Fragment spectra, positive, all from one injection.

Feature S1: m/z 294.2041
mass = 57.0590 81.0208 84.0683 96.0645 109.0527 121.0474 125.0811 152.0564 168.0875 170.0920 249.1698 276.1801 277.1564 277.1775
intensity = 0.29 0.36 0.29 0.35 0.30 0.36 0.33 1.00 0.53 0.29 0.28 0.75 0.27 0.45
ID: Ion formula probably C17H28NO3+. A better scan would help confirm this. Much of the strong signal is not assigned to this ion. Observed at 1.8 min.

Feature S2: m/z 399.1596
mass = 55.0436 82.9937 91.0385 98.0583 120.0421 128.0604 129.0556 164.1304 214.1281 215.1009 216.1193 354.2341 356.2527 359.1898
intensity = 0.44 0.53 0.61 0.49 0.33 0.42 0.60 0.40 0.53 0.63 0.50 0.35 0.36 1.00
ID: Composition C17H28NaO9+; not identified further. A better scan would help confirm this. Much of the strong signal is not assigned to this ion. Observed at 1.8 min.

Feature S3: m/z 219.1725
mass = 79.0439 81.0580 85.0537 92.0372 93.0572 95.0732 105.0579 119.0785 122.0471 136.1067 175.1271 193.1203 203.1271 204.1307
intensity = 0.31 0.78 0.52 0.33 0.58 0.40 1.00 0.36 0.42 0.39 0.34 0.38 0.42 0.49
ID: Ion formula probably C15H23O+. A better scan would help confirm this. Much of the strong signal is not assigned to this ion. Observed at 1.8 min.

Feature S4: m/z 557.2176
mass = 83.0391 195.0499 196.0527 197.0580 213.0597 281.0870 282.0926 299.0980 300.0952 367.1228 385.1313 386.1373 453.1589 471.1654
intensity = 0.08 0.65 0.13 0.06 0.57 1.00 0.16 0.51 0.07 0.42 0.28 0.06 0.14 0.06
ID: [M+Na]+ of C24H38O13, probably CC(O)CC(=O)OC(C)CC(=O)OC(C)CC(=O)OC(C)CC(=O)OC(C)CC(=O)OC(C)CC(=O)O. A better scan would help confirm this. Estimated probability 0.75. Observed at 1.8 min.
Chance of each structure for C24H38O13 [M+Na]+: CC(O)CC(=O)OC(C)CC(=O)OC(C)CC(=O)OC(C)CC(=O)OC(C)CC(=O)OC(C)CC(=O)O: 0.75; something else: 0.25
Peak formulas, by exact mass: 195.0499 C6H11O7+; 213.0597 C6H13O8+; 281.0870 C10H17O9+; 299.0980 C10H19O10+

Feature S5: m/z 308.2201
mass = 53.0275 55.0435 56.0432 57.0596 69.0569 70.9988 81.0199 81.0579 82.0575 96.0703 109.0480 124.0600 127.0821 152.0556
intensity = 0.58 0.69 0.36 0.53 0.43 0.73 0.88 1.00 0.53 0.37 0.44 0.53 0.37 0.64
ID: Composition C18H30NO3+; not identified further. A better scan would help confirm this. Much of the strong signal is not assigned to this ion. Observed at 1.9 min.

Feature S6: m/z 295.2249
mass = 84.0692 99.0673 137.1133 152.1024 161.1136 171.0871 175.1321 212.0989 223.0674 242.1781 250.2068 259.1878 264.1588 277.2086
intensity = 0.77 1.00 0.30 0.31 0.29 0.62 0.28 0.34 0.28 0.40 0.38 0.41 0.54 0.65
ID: Composition C18H31O3+; not identified further. A better scan would help confirm this. Observed at 1.9 min.

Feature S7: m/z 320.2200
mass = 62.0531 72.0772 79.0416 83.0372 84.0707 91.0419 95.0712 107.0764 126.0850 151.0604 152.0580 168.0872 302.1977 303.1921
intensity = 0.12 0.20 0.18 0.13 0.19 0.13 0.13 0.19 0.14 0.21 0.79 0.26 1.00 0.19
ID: Precursor loses NH3 to 303.1921. Observed at 1.9 min.

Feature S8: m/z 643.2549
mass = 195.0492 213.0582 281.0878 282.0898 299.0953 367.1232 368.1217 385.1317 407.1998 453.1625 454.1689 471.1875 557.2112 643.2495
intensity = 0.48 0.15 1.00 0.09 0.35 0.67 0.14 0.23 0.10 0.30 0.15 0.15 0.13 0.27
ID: [M+Na]+ of C28H44O15, probably CC(O)CC(=O)OC(C)CC(=O)OC(C)CC(=O)OC(C)CC(=O)OC(C)CC(=O)OC(C)CC(=O)OC(C)CC(=O)O. A better scan would help confirm this. Estimated probability 0.75. Observed at 2.0 min.
Chance of each structure for C28H44O15 [M+Na]+: CC(O)CC(=O)OC(C)CC(=O)OC(C)CC(=O)OC(C)CC(=O)OC(C)CC(=O)OC(C)CC(=O)OC(C)CC(=O)O: 0.75; something else: 0.25
Peak formulas, by exact mass: 195.0492 C6H11O7+; 213.0582 C6H13O8+; 281.0878 C10H17O9+; 299.0953 C10H19O10+; 407.1998 C20H32NaO7+; 453.1625 C18H29O13+; 471.1875 C22H31O11+; 643.2495 precursor

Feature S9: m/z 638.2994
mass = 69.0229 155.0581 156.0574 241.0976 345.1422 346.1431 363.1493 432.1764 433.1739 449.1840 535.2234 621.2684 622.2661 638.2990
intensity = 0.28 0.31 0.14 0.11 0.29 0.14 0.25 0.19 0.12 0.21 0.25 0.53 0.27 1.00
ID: Composition C28H48NO15+; not identified further. A better scan would help confirm this. Estimated probability 0.98. Observed at 2.0 min.
Peak formulas, by exact mass: 363.1493 C12H27O12+; 449.1840 C16H33O14+; 621.2684 C28H45O15+ (NH3 lost); 622.2661 C27H44NO15+ (CH4 lost); 638.2990 precursor

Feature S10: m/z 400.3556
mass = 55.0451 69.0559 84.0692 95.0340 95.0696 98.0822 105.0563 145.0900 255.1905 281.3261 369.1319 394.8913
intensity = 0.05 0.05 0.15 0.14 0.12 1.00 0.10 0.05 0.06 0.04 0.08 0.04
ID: Ion formula probably C27H46NO+. A better scan would help confirm this. Observed at 2.0 min.

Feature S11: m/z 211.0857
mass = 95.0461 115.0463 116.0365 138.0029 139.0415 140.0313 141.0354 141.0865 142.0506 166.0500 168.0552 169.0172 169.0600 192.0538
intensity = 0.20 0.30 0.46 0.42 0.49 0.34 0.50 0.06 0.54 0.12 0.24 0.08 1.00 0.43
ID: Ion formula probably C13H11N2O+. A better scan would help confirm this. Much of the strong signal is not assigned to this ion. Observed at 2.0 min.

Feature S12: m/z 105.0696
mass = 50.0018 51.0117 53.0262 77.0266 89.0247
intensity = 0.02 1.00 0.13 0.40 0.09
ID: Composition C8H9+; not identified further. A better scan would help confirm this. Much of the strong signal is not assigned to this ion. Observed at 2.0 min.

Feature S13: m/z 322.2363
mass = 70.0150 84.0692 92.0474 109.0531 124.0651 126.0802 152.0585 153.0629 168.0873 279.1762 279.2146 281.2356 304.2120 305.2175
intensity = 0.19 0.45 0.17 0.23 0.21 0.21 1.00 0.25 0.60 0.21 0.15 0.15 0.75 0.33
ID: Ion formula probably C19H32NO3+. A better scan would help confirm this. Much of the strong signal is not assigned to this ion. Observed at 2.0 min.

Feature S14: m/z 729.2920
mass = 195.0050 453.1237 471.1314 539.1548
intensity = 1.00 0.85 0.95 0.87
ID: Ion C32H50NaO17+, likely [M+Na]+ of C32H50O17; structure open. Likely class: Carboxylic acids and derivatives. A better scan would help confirm this. Estimated probability 0.89. Observed at 2.0 min.
Chance of each structure for C32H50O17 [M+Na]+: CC(O)CC(=O)OC(C)CC(=O)OC(C)CC(=O)OC(C)CC(=O)OC(C)CC(=O)OC(C)CC(=O)OC(C)CC(=O)OC(C)CC(=O)O (in silico): 0.19; something else: 0.81

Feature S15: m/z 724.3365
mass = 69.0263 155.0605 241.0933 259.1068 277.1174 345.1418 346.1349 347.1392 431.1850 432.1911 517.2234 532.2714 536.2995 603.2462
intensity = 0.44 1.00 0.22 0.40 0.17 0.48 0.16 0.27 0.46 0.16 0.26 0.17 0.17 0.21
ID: Composition C32H54NO17+; not identified further. Likely class: Carboxylic acids and derivatives. A better scan would help confirm this. Estimated probability 0.92. Observed at 2.1 min.
Peak formulas, by exact mass: 346.1349 C11H24NO11+; 347.1392 C26H19O+; 517.2234 C24H37O12+; 532.2714 C25H42NO11+; 536.2995 C25H46NO11+; 603.2462 C24H43O17+

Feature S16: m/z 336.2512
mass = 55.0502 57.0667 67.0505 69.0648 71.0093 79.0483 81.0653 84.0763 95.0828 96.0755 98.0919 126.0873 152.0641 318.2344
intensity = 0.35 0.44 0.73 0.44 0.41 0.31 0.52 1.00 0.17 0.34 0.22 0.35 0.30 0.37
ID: Composition C20H34NO3+; not identified further. A better scan would help confirm this. Much of the strong signal is not assigned to this ion. Observed at 2.1 min.

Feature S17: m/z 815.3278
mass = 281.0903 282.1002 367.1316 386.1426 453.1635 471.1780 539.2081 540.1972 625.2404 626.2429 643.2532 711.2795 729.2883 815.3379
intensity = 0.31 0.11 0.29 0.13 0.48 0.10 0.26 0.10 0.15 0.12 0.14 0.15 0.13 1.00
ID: [M+Na]+ of C36H56O19, probably CC(O)CC(=O)OC(C)CC(=O)OC(C)CC(=O)OC(C)CC(=O)OC(C)CC(=O)OC(C)CC(=O)OC(C)CC(=O)OC(C)CC(=O)OC(C)CC(=O)O. Likely class: Carboxylic acids and derivatives. A better scan would help confirm this. Estimated probability 0.74. Observed at 2.1 min.
Chance of each structure for C36H56O19 [M+Na]+: CC(O)CC(=O)OC(C)CC(=O)OC(C)CC(=O)OC(C)CC(=O)OC(C)CC(=O)OC(C)CC(=O)OC(C)CC(=O)OC(C)CC(=O)OC(C)CC(=O)O: 0.74; something else: 0.26
Peak formulas, by exact mass: 453.1635 C18H29O13+; 471.1780 C20H32NaO11+; 625.2404 C28H42NaO14+; 815.3379 precursor

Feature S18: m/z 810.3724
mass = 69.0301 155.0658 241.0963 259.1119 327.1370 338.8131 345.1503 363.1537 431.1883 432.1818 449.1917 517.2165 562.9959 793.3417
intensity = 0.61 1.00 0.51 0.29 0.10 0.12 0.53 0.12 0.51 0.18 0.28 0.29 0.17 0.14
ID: Composition C36H60NO19+; not identified further. A better scan would help confirm this. Estimated probability 0.90. Observed at 2.1 min.
Peak formulas, by exact mass: 259.1119 C19H15O+; 327.1370 C23H19O2+; 793.3417 C36H57O19+ (NH3 lost)

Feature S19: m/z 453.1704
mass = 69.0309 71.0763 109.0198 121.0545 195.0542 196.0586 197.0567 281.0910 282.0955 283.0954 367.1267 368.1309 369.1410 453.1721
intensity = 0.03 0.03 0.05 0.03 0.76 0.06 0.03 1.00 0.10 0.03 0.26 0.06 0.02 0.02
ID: Composition C20H30NaO10+; not identified further. A better scan would help confirm this. Much of the strong signal is not assigned to this ion. Observed at 2.2 min.

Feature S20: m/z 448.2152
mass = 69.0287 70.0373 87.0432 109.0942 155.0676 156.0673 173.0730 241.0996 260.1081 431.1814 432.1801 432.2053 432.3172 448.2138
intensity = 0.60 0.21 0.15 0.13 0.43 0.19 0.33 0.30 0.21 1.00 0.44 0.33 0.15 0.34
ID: Composition C20H34NO10+; not identified further. A better scan would help confirm this. Much of the strong signal is not assigned to this ion. Observed at 2.2 min.

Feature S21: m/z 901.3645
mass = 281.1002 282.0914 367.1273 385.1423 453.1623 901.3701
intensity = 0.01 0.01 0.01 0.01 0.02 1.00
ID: [M+Na]+ of C40H62O21, probably CC(O)CC(=O)OC(C)CC(=O)OC(C)CC(=O)OC(C)CC(=O)OC(C)CC(=O)OC(C)CC(=O)OC(C)CC(=O)OC(C)CC(=O)OC(C)CC(=O)OC(C)CC(=O)O. Likely class: Carboxylic acids and derivatives. A better scan would help confirm this. Estimated probability 0.71. Observed at 2.2 min.
Chance of each structure for C40H62O21 [M+Na]+: CC(O)CC(=O)OC(C)CC(=O)OC(C)CC(=O)OC(C)CC(=O)OC(C)CC(=O)OC(C)CC(=O)OC(C)CC(=O)OC(C)CC(=O)OC(C)CC(=O)OC(C)CC(=O)O: 0.71; something else: 0.29

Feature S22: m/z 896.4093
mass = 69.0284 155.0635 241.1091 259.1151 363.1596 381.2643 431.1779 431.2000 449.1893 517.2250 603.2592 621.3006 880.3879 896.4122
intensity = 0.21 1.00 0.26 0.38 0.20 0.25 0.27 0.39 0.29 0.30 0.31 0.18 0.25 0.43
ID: Ion formula probably C40H66NO21+. A better scan would help confirm this. Estimated probability 0.89. Observed at 2.2 min.
Peak formulas, by exact mass: 259.1151 C12H19O6+; 363.1596 C23H23O4+; 381.2643 C22H37O5+; 431.2000 C31H27O2+; 517.2250 C24H37O12+; 603.2592 C28H43O14+; 621.3006 C25H49O17+; 896.4122 precursor

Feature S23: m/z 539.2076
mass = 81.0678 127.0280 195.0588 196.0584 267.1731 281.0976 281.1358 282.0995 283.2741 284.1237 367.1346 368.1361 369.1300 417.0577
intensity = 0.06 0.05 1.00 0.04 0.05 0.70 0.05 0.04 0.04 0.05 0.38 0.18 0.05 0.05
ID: Composition C24H36NaO12+; not identified further. Observed at 2.2 min.

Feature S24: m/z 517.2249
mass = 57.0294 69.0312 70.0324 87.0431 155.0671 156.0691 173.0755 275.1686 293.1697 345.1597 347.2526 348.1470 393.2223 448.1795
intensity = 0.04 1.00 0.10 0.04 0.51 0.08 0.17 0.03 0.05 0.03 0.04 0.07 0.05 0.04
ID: Composition C24H37O12+; not identified further. A better scan would help confirm this. Much of the strong signal is not assigned to this ion. Observed at 2.2 min.

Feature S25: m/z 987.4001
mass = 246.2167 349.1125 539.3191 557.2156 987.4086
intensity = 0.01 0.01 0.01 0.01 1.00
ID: Ion C44H68NaO23+, likely [M+Na]+ of C44H68O23; structure open. A better scan would help confirm this. Estimated probability 0.89. Observed at 2.3 min.
Chance of each structure for C44H68O23 [M+Na]+: CC(O)CC(=O)OC(C)CC(=O)OC(C)CC(=O)OC(C)CC(=O)OC(C)CC(=O)OC(C)CC(=O)OC(C)CC(=O)OC(C)CC(=O)OC(C)CC(=O)OC(C)CC(=O)OC(C)CC(=O)O (in silico): 0.16; something else: 0.84

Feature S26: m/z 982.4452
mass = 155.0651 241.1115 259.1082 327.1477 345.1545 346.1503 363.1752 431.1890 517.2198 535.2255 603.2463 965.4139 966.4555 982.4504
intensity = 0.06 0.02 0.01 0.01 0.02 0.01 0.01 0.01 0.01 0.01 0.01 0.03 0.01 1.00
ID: Ion C44H72NO23+, likely [M+NH4]+ of C44H68O23; structure open. A better scan would help confirm this. Estimated probability 0.85. Observed at 2.3 min.
Chance of each structure for C44H68O23 [M+NH4]+: CC(O)CC(=O)OC(C)CC(=O)OC(C)CC(=O)OC(C)CC(=O)OC(C)CC(=O)OC(C)CC(=O)OC(C)CC(=O)OC(C)CC(=O)OC(C)CC(=O)OC(C)CC(=O)OC(C)CC(=O)O (in silico): 0.15; something else: 0.85
Peak formulas, by exact mass: 259.1082 C19H15O+; 345.1545 C16H25O8+; 346.1503 C15H24NO8+; 363.1752 C27H23O+; 431.1890 C20H31O10+; 603.2463 C24H43O17+; 965.4139 C44H69O23+ (NH3 lost); 982.4504 precursor

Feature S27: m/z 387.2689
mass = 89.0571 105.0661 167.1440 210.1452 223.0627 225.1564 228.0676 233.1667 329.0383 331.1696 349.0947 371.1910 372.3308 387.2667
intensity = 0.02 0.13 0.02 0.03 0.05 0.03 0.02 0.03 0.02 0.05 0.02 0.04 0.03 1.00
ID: Ion formula probably C19H40NaO6+. This ion alone may not settle the call. Observed at 2.3 min.

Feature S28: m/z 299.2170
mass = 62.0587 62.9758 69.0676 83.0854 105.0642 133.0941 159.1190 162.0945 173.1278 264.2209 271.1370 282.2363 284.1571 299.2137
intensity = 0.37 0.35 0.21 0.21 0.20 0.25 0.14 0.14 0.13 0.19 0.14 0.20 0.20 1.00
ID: By mass alone: 83.0854 C6H11+, 62.0587 C2H8NO+. Observed at 2.3 min.

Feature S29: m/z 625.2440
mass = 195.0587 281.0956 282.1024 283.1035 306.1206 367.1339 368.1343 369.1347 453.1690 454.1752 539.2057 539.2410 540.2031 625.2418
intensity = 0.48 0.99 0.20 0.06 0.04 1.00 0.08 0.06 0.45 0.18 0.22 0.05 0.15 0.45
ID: [M+Na]+ of C28H42O14; best candidate, uncertain: CC1CC(=O)OC(C)CC(=O)OC(C)CC(=O)OC(C)CC(=O)OC(C)CC(=O)OC(C)CC(=O)OC(C)CC(=O)O1. Estimated probability 0.58. Observed at 2.3 min.
Chance of each structure for C28H42O14 [M+Na]+: CC1CC(=O)OC(C)CC(=O)OC(C)CC(=O)OC(C)CC(=O)OC(C)CC(=O)OC(C)CC(=O)OC(C)CC(=O)O1: 0.58; CCC1OC(=O)C(CC)OC(=O)C(CC)OC(=O)C(CC)OC(=O)C(CC)OC(=O)C(CC)OC(=O)C(CC)OC1=O: 0.06; something else: 0.36
Peak formulas, by exact mass: 453.1690 C20H30NaO10+; 539.2410 C25H40NaO11+ (C3H2O3 lost); 625.2418 precursor

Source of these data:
Sample origin: Antarctic bacteria
Mass spectrometer: Agilent QTOF
Study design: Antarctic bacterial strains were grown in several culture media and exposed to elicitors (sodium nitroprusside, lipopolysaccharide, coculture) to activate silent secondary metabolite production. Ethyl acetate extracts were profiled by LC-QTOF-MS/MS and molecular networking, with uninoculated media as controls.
Run details: treatment: sodium nitroprusside (SNP)
Project: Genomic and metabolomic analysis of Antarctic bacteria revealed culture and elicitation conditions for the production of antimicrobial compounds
